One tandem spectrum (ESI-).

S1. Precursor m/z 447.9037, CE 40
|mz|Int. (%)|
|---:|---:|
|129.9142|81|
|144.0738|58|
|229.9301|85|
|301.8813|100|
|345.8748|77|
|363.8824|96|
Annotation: Likely inorganic or metal-containing ion. RT = 45 s

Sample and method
Sample origin: Mus musculus
Instrument: Thermo Q Exactive HF hybrid Orbitrap
Preparation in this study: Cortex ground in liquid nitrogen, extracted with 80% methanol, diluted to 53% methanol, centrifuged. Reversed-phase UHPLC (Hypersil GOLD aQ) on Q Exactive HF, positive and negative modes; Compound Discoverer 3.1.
Study design: Metabolomics of the anterior cingulate cortex of two autism mouse models (Shank3b knockout and FMR1 knockout) compared with their wild-type controls. The design has four mice per genotype plus pooled QC runs.
Sample: strain: FVB129 (wild-type control for FMR1); genotype: wild type; material: anterior cingulate cortex; chromatography: Reversed phase; Thermo Hypersil GOLD aQ (100 x 2.1mm,1.9um)
Study: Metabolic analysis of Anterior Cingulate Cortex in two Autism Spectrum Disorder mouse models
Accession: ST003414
